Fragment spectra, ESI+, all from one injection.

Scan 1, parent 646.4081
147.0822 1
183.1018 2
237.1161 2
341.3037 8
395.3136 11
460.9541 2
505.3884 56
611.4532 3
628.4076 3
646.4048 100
Precursor loses C2H8NO4P to 505.3884. Formula candidates: C40H56NO6+ (score 0.26, explains 74%). Retention 187 s.

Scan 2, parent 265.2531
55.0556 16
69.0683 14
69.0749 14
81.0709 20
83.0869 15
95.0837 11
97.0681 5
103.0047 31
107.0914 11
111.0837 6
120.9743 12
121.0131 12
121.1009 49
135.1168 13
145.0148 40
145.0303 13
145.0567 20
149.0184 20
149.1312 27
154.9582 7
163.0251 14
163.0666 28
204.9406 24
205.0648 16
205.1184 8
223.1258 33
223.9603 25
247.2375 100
By mass alone: 135.1168 C10H15+, 121.1009 C9H13+, 81.0709 C6H9+. Retention 188 s.

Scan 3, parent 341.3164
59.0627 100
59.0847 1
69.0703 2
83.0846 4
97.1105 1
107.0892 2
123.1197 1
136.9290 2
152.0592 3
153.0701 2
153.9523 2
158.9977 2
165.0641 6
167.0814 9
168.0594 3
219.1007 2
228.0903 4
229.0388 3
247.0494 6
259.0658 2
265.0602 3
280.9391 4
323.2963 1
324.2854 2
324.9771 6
The ion is C20H41N2O2+. Another ion of the same compound would help confirm this. Much of the strong signal is not assigned to this ion. Retention 189 s.

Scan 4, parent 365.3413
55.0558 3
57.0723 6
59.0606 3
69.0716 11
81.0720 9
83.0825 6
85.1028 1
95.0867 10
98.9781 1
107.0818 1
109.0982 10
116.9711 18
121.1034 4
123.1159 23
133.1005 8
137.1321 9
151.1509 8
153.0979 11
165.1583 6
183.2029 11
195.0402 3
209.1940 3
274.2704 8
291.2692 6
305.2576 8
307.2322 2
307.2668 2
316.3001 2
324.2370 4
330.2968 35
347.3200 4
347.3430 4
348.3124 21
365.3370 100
By mass alone: 137.1321 C10H17+, 95.0867 C7H11+, 59.0606 C2H7N2+. Retention 191 s.

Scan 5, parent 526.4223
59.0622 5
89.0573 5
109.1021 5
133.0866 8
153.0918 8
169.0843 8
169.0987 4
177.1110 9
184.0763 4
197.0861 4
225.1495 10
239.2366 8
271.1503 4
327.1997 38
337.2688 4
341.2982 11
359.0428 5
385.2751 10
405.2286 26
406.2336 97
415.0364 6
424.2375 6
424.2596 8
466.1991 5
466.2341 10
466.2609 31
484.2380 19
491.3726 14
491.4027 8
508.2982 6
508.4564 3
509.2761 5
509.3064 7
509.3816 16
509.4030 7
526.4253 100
By mass alone: 133.0866 C6H13O3+, 109.1021 C8H13+. Retention 193 s.

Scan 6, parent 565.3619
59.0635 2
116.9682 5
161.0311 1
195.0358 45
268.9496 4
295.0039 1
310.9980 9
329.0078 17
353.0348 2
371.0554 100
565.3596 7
Tentative composition C29H54N2NaO5S+. Another ion of the same compound would help confirm this. Much of the strong signal is not assigned to this ion. Retention 207 s.

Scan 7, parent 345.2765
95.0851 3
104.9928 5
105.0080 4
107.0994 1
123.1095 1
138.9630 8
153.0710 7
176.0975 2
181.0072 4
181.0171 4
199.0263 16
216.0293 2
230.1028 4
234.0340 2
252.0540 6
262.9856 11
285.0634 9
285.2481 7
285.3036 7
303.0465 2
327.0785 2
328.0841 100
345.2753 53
Tentative composition C21H38NaO2+. Another ion of the same compound would help confirm this. Much of the strong signal is not assigned to this ion. Retention 209 s.

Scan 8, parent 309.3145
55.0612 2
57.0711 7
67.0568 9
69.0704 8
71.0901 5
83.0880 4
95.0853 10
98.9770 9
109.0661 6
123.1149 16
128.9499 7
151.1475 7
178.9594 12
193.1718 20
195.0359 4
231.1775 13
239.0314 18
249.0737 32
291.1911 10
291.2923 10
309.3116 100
By mass alone: 95.0853 C7H11+, 69.0704 C5H9+, 57.0711 C4H9+. Retention 211 s.

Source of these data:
Organism: Mus musculus
Genotype: db/db diabetic
Health: diabetic
Material: Kidney
Method: positive ion mode
Dataset: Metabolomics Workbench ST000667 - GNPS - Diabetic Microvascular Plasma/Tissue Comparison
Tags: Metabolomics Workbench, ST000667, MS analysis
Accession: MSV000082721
